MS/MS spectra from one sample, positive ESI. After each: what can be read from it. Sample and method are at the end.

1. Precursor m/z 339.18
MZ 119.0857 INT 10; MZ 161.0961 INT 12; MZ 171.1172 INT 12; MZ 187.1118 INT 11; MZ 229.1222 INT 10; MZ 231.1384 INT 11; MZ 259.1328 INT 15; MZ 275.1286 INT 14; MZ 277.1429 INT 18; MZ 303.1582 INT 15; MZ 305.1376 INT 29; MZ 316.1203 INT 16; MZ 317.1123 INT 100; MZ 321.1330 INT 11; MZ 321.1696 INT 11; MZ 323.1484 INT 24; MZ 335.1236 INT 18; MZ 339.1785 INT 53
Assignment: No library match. Formula: undetermined. By mass alone: 171.1172 C13H15+, 119.0857 C9H11+. RT = 5.8 min

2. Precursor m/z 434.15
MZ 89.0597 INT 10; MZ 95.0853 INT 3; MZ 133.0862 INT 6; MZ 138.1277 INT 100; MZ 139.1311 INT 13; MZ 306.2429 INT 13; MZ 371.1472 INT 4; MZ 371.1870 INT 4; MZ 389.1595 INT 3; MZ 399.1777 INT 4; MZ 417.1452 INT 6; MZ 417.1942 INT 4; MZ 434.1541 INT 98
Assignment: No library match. Formula: undetermined. By mass alone: 138.1277 C9H16N+, 133.0862 C6H13O3+, 89.0597 C4H9O2+. RT = 5.8 min

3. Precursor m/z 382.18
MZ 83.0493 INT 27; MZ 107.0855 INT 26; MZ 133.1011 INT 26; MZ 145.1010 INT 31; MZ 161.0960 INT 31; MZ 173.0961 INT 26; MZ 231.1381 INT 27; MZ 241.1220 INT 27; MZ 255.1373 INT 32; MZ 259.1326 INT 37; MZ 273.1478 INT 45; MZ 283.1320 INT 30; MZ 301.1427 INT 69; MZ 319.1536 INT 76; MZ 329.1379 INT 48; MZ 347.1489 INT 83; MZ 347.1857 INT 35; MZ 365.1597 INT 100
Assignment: Probably not a sample metabolite as such: calcium adduct ion, CaC16H35O5Cl+. Estimated probability 0.56. RT = 5.8 min

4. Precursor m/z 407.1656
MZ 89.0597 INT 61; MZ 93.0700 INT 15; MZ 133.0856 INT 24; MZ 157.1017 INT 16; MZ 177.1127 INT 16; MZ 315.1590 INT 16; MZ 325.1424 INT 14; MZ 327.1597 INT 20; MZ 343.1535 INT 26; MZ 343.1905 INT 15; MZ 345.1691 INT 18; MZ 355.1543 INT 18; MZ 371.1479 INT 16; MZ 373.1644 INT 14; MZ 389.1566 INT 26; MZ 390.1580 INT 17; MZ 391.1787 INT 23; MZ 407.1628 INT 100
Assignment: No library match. Formula: undetermined. By mass alone: 157.1017 C12H13+, 93.0700 C7H9+, 89.0597 C4H9O2+. RT = 5.8 min

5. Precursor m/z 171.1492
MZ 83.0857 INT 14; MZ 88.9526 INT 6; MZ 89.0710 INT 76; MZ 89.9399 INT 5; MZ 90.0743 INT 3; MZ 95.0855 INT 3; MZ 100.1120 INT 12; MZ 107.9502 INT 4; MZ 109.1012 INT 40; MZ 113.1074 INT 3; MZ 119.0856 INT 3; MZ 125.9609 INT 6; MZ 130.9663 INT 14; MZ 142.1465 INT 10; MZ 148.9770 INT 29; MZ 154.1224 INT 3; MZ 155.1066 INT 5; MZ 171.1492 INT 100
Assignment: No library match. Formula: undetermined. By mass alone: 109.1012 C8H13+, 100.1120 C6H14N+, 89.0710 C3H9N2O+, 83.0857 C6H11+. RT = 5.8 min

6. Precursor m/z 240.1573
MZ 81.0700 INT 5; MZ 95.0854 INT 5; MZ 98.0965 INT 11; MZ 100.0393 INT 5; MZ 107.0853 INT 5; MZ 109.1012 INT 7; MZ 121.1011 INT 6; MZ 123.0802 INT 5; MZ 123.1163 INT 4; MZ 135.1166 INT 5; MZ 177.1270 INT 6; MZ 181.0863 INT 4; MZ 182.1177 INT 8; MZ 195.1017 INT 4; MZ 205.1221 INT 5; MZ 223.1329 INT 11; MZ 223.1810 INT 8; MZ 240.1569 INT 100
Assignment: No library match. Formula: undetermined. By mass alone: 135.1166 C10H15+, 123.1163 C9H15+, 107.0853 C8H11+, 98.0965 C6H12N+. RT = 5.8 min

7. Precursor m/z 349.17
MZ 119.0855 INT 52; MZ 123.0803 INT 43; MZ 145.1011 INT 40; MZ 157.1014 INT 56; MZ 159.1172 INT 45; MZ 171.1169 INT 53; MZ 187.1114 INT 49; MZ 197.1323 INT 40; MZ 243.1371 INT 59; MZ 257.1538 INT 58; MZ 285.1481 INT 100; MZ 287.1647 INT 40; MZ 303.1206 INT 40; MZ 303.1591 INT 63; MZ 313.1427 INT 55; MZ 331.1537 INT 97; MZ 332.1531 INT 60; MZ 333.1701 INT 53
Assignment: Probably not a sample metabolite as such: calcium adduct ion, CaC15H32NO3Cl+. Estimated probability 0.51. RT = 5.8 min

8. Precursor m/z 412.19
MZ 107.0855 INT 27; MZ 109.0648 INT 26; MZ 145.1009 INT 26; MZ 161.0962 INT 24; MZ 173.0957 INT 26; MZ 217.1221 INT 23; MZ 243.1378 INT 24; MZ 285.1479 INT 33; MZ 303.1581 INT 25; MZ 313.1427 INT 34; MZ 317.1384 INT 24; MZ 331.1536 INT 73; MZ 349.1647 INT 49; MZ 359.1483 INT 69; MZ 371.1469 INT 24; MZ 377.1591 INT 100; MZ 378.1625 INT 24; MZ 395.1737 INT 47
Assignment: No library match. Formula: undetermined. By mass alone: 145.1009 C11H13+, 109.0648 C7H9O+, 107.0855 C8H11+. RT = 5.8 min

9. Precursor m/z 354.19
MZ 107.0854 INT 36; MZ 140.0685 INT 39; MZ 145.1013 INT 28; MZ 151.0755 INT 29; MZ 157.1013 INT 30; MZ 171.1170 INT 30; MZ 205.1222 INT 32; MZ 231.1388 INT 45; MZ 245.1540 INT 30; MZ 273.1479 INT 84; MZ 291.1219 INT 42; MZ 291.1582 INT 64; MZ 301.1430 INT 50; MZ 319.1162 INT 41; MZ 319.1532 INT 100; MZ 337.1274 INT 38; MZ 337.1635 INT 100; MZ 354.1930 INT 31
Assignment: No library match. Formula: undetermined. By mass alone: 171.1170 C13H15+, 157.1013 C12H13+, 145.1013 C11H13+, 107.0854 C8H11+. RT = 5.8 min

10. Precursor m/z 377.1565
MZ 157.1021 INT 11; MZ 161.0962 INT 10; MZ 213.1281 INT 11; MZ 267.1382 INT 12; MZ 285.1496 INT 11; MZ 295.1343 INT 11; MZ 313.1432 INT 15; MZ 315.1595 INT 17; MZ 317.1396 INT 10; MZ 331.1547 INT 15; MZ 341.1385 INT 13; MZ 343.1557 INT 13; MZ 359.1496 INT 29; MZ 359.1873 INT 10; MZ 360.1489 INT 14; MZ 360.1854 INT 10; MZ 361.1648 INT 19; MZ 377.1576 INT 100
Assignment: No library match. Formula: undetermined. RT = 5.9 min

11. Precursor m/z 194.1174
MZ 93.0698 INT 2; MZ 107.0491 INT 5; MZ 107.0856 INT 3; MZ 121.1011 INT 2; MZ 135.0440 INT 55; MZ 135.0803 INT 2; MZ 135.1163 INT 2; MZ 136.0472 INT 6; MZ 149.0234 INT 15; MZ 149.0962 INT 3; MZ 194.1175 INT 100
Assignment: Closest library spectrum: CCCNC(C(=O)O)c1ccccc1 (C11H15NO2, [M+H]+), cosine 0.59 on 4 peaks; too weak to name it. Formula: undetermined. By mass alone: 107.0856 C8H11+, 107.0491 C7H7O+. RT = 5.9 min

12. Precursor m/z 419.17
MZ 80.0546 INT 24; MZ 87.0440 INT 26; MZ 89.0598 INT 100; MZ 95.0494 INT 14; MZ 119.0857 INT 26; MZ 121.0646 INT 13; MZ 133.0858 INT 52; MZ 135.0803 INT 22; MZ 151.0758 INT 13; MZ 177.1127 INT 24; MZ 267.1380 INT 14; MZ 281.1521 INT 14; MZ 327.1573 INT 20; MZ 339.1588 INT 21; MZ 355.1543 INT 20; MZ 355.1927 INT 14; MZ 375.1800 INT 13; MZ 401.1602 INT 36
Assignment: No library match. Formula: undetermined. By mass alone: 119.0857 C9H11+, 95.0494 C6H7O+, 89.0598 C4H9O2+, 87.0440 C4H7O2+. RT = 5.9 min

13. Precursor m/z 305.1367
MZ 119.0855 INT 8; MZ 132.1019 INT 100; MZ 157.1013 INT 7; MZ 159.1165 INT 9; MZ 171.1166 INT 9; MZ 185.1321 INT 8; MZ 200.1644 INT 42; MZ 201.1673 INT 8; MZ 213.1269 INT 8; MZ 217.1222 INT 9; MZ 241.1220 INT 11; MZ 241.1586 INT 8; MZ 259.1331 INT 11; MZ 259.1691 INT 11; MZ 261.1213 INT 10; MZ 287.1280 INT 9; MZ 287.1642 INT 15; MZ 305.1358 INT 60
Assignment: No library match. Formula: undetermined. By mass alone: 171.1166 C13H15+, 159.1165 C12H15+, 157.1013 C12H13+, 132.1019 C6H14NO2+, 119.0855 C9H11+. RT = 5.9 min

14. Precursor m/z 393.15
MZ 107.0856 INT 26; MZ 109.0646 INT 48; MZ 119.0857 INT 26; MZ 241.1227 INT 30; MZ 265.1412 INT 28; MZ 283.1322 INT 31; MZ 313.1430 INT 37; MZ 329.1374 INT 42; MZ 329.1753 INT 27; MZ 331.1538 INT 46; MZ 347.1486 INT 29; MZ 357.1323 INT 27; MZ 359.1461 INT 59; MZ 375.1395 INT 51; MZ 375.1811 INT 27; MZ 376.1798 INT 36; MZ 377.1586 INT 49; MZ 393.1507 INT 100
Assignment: Likely metal adduct ion. Estimated probability 0.66. RT = 5.9 min

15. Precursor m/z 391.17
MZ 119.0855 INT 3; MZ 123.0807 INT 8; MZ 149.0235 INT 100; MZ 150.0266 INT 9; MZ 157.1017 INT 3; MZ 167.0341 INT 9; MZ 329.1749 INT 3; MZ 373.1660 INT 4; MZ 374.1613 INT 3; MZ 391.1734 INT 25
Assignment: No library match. Formula: undetermined. By mass alone: 123.0807 C8H11O+. RT = 6.0 min

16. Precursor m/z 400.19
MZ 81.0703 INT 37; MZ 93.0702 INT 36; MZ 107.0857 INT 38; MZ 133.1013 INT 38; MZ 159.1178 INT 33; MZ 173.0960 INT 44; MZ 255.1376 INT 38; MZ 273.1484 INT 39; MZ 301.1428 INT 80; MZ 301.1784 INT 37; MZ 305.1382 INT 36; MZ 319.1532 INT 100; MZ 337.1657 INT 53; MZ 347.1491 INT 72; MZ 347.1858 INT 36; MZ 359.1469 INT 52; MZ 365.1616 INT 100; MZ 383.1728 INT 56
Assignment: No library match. Formula: undetermined. By mass alone: 133.1013 C10H13+, 107.0857 C8H11+, 93.0702 C7H9+, 81.0703 C6H9+. RT = 6.0 min

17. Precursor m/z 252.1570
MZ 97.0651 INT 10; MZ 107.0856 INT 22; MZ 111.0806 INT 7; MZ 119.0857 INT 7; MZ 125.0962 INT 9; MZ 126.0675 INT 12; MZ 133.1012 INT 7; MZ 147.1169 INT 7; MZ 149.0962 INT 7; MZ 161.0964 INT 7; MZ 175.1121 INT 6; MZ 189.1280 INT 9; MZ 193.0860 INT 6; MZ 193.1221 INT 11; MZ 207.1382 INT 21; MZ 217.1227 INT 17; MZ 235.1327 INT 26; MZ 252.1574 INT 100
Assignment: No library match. Formula: undetermined. By mass alone: 125.0962 C8H13O+, 111.0806 C7H11O+, 97.0651 C6H9O+. RT = 6.0 min

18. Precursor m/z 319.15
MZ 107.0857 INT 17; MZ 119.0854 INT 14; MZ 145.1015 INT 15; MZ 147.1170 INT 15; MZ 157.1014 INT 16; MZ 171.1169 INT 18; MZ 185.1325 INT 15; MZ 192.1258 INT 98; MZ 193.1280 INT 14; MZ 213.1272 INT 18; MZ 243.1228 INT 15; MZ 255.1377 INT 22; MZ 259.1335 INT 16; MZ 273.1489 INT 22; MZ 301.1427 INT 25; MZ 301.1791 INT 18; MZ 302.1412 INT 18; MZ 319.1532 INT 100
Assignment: Probably not a sample metabolite as such: calcium adduct ion, CaC13H29NO3S+. Estimated probability 0.56. RT = 6.0 min

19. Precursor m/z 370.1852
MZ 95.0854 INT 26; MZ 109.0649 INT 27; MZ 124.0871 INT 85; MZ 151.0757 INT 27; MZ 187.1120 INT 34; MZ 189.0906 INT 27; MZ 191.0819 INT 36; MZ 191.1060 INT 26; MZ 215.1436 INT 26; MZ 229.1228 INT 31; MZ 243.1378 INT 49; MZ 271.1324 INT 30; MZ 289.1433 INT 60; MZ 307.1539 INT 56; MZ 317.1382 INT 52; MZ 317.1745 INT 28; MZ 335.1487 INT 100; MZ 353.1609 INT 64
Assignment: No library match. Formula: undetermined. By mass alone: 109.0649 C7H9O+, 95.0854 C7H11+. RT = 6.0 min

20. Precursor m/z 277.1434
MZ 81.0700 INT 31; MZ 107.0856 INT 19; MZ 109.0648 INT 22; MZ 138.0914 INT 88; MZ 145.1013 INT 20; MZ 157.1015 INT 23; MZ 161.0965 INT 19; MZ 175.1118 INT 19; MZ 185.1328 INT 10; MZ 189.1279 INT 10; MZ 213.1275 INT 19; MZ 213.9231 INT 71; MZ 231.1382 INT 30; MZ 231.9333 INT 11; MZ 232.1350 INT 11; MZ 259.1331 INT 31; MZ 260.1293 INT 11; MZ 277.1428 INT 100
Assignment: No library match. Formula: undetermined. By mass alone: 157.1015 C12H13+, 145.1013 C11H13+, 138.0914 C8H12NO+, 109.0648 C7H9O+, 107.0856 C8H11+, 81.0700 C6H9+. RT = 6.0 min

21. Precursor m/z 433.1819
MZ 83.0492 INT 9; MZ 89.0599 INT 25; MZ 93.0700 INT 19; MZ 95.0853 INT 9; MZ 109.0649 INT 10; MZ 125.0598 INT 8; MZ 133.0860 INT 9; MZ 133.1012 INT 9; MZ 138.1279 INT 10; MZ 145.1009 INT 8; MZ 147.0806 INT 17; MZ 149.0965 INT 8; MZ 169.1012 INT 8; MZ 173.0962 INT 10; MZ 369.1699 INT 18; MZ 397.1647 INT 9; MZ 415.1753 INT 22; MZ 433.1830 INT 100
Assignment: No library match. Formula: undetermined. By mass alone: 169.1012 C13H13+, 149.0965 C10H13O+, 145.1009 C11H13+, 138.1279 C9H16N+, 133.1012 C10H13+, 133.0860 C6H13O3+, 125.0598 C7H9O2+, 109.0649 C7H9O+, 95.0853 C7H11+, 93.0700 C7H9+, 89.0599 C4H9O2+, 83.0492 C5H7O+. RT = 6.0 min

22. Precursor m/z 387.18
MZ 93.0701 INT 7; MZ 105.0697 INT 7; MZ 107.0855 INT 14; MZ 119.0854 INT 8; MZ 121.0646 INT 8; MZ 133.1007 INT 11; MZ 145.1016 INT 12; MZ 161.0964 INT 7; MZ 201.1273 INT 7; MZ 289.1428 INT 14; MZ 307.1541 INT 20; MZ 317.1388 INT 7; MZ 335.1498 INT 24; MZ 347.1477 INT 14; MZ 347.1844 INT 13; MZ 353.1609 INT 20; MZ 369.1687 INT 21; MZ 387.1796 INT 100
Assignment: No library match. Formula: undetermined. By mass alone: 145.1016 C11H13+, 133.1007 C10H13+, 119.0854 C9H11+, 107.0855 C8H11+, 105.0697 C8H9+, 93.0701 C7H9+. RT = 6.0 min

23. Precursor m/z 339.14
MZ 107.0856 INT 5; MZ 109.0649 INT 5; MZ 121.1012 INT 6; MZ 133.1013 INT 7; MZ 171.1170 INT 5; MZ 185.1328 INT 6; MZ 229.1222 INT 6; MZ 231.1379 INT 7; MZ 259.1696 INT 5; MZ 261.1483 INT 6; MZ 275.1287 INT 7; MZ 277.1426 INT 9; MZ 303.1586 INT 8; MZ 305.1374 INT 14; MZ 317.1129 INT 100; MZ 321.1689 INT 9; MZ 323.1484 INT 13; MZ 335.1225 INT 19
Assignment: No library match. Formula: undetermined. By mass alone: 171.1170 C13H15+, 133.1013 C10H13+, 121.1012 C9H13+, 109.0649 C7H9O+, 107.0856 C8H11+. RT = 6.0 min

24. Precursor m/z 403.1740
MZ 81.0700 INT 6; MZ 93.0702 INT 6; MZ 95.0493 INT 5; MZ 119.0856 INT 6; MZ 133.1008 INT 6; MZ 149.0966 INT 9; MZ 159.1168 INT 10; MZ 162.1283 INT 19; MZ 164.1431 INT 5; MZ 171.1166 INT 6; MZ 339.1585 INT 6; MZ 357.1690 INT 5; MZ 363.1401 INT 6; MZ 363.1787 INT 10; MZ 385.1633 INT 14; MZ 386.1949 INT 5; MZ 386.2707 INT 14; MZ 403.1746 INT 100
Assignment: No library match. Formula: undetermined. By mass alone: 171.1166 C13H15+, 164.1431 C11H18N+, 162.1283 C11H16N+, 159.1168 C12H15+, 149.0966 C10H13O+, 133.1008 C10H13+, 119.0856 C9H11+, 95.0493 C6H7O+, 93.0702 C7H9+, 81.0700 C6H9+. RT = 6.1 min

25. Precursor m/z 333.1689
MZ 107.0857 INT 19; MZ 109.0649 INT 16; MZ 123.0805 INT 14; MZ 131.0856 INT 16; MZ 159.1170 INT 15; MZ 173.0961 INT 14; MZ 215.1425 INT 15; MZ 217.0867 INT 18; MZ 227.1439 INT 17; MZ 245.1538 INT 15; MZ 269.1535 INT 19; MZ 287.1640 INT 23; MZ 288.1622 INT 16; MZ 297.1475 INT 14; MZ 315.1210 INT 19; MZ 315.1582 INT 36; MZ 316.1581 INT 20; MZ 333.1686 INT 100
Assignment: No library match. Formula: undetermined. By mass alone: 159.1170 C12H15+, 131.0856 C10H11+, 123.0805 C8H11O+, 109.0649 C7H9O+, 107.0857 C8H11+. RT = 6.1 min

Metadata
Source given for the study: environmental samples
Instrument: Q Exactive
Preparation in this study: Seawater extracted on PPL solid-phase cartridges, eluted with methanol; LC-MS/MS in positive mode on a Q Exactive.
Material: seawater dissolved organic matter
Extract: PPL solid-phase extraction
Method: positive mode
Study: Marine DOM Hawaii K-Bay Survey
